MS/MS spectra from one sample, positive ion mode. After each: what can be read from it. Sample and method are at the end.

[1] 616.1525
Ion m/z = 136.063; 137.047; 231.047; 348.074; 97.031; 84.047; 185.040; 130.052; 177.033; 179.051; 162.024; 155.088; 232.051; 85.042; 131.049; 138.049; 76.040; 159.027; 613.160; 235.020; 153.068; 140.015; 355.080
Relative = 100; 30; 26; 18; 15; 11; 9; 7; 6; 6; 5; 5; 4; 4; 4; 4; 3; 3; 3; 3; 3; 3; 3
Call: Low-mass fragments fit 84.047 C4H6NO+. Retention 0.8 min.

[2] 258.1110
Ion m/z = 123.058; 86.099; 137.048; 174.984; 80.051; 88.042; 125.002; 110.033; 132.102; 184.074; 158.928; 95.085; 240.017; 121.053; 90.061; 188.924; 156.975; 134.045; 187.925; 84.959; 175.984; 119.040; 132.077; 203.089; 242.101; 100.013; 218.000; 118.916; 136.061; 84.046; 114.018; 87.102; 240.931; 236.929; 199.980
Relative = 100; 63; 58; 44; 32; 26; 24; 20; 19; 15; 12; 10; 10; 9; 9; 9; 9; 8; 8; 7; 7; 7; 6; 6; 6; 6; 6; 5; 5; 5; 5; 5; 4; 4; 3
annotation = -; C5H12N+; -; -; C5H6N+; C3H6NO2+; C2H6O4P+; -; C6H14NO2+; C5H15NO4P+; -; C7H11+; -; -; -; -; -; -; -; -; -; -; -; -; -; -; -; -; -; C4H6NO+; C4H4NO3+; -; -; -; -
Call: Ion formula C8H21NO6P+; adduct and structure open. This scan alone may not settle the call. (p = 0.91). Retention 0.5 min.

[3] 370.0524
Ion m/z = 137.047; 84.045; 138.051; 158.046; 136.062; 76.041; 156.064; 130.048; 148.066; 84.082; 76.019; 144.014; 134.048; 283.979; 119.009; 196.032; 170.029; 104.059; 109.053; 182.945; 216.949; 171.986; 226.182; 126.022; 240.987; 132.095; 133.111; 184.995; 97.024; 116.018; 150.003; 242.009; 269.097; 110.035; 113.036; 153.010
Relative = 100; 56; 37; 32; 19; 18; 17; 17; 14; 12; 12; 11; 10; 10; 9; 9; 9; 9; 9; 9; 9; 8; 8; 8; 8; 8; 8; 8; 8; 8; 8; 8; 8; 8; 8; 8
annotation = -; C4H6NO+; -; -; -; C2H6NO2+; -; C3H9NNaO3+; -; C5H10N+; -; -; -; C5H4N5NaO6P+; C2H3N2O4+; -; -; -; -; -; -; -; -; -; -; -; -; -; -; -; -; -; -; -; -; -
Call: [M+Na]+ of C10H14N5O7P; a weak lead is adenosine 5'-monophosphate, Nc1ncnc2c1ncn2C1OC(COP(=O)(O)O)C(O)C1O or something close to it. Another ion of the same compound would help confirm this. (p = 0.60). Retention 0.5 min.

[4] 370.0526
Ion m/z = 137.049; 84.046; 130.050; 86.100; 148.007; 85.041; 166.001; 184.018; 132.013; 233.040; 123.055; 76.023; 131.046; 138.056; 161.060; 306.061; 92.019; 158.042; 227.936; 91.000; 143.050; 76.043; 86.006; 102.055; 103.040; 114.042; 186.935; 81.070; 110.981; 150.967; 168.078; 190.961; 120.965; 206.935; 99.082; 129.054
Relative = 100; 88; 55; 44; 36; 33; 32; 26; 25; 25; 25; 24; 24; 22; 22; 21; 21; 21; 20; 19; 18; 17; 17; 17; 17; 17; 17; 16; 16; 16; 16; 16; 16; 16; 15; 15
annotation = -; C4H6NO+; -; -; -; C3H5N2O+; -; -; -; -; -; -; -; -; -; -; -; -; -; -; -; -; -; C4H8NO2+; -; -; -; -; -; -; -; -; -; -; C6H11O+; -
Call: [M+Na]+ of C10H14N5O7P; probably adenosine 5'-monophosphate, Nc1ncnc2c1ncn2C1OC(COP(=O)(O)O)C(O)C1O or a near isomer. Another ion of the same compound would help confirm this. (p = 0.85). Retention 0.5 min.

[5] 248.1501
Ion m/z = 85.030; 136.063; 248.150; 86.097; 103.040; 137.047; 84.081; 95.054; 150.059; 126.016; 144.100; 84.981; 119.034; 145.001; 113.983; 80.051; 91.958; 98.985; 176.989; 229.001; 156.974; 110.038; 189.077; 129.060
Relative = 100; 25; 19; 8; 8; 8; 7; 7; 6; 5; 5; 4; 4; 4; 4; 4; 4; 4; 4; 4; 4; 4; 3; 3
annotation = C4H5O2+; C4H10NO4+; C11H22NO5+ precursor; C5H12N+; C4H7O3+; C4H9O5+; C5H10N+; -; -; -; -; -; C4H7O4+; -; -; -; -; -; -; -; -; -; -; -
Call: A weak lead: CAR 4:0;O, C11H21NO5, [M+H]+. (p = 0.61). Retention 0.6 min.

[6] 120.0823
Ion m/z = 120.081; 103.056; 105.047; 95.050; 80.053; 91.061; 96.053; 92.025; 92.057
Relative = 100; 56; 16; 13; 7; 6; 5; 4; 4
annotation = C8H10N+ precursor; C8H7+; -; -; -; -; -; -; -
Call: Ion formula C8H10N+; adduct and structure open. This scan alone may not settle the call. (p = 0.98). Retention 0.5 min.

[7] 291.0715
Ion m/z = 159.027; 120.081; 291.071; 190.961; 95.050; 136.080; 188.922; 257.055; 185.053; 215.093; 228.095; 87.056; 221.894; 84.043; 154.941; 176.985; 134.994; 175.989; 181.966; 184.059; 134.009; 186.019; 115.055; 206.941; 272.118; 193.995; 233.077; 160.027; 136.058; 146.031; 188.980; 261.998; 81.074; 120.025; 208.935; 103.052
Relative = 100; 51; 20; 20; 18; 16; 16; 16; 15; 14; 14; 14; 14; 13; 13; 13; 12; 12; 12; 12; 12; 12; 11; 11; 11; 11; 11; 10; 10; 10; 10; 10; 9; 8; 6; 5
annotation = C4H8NaO5+; -; C10H12N4NaO5+ precursor; -; -; -; -; -; -; -; -; C3H7N2O+; -; C2H7NNaO+; -; -; -; -; -; -; C3H4NO5+; C8H5NNaO3+; -; -; -; -; -; C5H6NO5+; -; -; -; -; -; -; -; -
Call: [M+Na]+ of C10H12N4O5; best candidate, uncertain: Inosine, O=c1nc[nH]c2c1ncn2C1OC(CO)C(O)C1O. This scan alone may not settle the call. (p = 0.62). Retention 0.5 min.
Possible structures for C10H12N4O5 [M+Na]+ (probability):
  Inosine, O=c1nc[nH]c2c1ncn2C1OC(CO)C(O)C1O: 0.62
  Allopurinol riboside, OCC1OC(n2ncc3c(O)ncnc32)C(O)C1O: 0.03
  something else: 0.35

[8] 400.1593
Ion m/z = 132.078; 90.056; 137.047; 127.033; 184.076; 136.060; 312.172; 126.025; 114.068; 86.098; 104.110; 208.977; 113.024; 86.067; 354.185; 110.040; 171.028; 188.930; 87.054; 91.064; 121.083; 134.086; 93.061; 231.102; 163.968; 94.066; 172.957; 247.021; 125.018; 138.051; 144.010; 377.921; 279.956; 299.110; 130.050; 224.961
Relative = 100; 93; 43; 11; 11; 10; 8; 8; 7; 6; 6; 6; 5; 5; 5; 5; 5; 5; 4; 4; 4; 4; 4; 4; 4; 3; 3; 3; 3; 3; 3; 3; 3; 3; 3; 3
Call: Low-mass fragments fit 104.110 C5H14NO+, 90.056 C3H8NO2+, 86.098 C5H12N+. Retention 0.7 min.

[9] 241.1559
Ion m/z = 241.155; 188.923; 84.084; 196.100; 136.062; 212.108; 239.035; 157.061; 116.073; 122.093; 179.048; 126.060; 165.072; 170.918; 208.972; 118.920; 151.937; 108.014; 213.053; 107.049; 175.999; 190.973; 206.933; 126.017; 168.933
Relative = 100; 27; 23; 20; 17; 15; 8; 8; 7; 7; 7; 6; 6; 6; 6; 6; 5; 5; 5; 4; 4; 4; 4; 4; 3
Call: Tentative composition C12H21N2O3+. This scan alone may not settle the call. Retention 0.7 min.

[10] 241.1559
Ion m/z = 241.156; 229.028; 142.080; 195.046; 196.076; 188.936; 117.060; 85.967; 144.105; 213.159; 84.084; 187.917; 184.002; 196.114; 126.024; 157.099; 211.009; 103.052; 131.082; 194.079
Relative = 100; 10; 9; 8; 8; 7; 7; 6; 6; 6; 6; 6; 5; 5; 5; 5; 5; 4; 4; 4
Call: Tentative composition C12H21N2O3+. This scan alone may not settle the call. Retention 0.7 min.

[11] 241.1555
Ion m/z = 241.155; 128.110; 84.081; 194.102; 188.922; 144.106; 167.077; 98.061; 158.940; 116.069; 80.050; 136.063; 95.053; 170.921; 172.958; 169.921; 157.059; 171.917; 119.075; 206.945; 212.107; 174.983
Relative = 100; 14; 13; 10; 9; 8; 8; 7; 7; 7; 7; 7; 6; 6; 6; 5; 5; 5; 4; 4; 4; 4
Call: Tentative composition C12H21N2O3+. This scan alone may not settle the call. Retention 0.7 min.

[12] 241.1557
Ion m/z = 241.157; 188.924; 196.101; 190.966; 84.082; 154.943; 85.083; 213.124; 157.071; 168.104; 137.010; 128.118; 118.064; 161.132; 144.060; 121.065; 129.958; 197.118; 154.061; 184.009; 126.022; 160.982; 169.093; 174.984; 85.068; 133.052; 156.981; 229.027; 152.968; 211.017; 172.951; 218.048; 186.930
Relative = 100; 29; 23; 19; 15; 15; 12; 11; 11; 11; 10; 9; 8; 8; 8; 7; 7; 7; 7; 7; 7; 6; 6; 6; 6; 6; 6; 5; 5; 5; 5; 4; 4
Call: Tentative composition C12H21N2O3+. This scan alone may not settle the call. Retention 0.7 min.

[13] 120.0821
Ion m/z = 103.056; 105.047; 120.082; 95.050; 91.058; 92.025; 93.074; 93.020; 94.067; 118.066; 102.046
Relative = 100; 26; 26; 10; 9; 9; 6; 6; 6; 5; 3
annotation = C8H7+; -; C8H10N+ precursor; -; -; -; -; -; C6H8N+; -; -
Call: Ion formula C8H10N+; adduct and structure open. This scan alone may not settle the call. (p = 0.98). Retention 0.6 min.

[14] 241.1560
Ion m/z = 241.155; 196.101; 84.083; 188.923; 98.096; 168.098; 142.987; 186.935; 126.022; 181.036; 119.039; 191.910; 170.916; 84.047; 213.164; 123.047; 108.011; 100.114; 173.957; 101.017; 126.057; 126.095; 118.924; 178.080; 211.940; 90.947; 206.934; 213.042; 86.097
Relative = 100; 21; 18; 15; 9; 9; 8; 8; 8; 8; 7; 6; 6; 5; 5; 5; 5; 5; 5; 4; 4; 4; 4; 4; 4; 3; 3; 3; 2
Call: Tentative composition C12H21N2O3+. This scan alone may not settle the call. Retention 0.5 min.

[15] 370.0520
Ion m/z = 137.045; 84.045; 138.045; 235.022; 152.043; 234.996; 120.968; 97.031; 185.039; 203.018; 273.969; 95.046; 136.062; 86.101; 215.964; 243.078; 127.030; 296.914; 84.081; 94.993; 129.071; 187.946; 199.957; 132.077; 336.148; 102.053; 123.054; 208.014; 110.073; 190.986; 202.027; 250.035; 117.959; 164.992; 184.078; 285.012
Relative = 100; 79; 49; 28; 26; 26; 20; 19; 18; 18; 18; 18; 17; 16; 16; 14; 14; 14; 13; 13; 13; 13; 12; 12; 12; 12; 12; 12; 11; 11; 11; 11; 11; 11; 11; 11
annotation = -; C4H6NO+; -; -; -; -; C2H2O4P+; C5H5O2+; -; -; -; -; -; -; -; -; -; -; C5H10N+; -; -; -; -; C4H10N3O2+; -; -; -; -; -; -; -; -; -; -; -; -
Call: [M+Na]+ of C10H14N5O7P; probably adenosine 5'-monophosphate, Nc1ncnc2c1ncn2C1OC(COP(=O)(O)O)C(O)C1O or a near isomer. Another ion of the same compound would help confirm this. (p = 0.83). Retention 0.5 min.

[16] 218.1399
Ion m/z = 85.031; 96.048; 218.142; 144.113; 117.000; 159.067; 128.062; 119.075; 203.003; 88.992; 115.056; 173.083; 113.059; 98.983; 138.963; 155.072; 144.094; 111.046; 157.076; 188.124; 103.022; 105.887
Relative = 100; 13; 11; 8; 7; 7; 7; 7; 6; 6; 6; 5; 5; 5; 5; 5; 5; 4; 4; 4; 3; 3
annotation = C4H5O2+; -; C10H20NO4+ precursor; -; -; C7H11O4+; -; -; -; -; C9H7+; C8H13O4+; C6H9O2+; -; -; C8H11O3+; -; -; -; -; -; -
Call: Tentative composition C10H20NO4+. (p = 0.89). Retention 0.4 min.

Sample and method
Species: Mus musculus
MS platform: maXis
Preparation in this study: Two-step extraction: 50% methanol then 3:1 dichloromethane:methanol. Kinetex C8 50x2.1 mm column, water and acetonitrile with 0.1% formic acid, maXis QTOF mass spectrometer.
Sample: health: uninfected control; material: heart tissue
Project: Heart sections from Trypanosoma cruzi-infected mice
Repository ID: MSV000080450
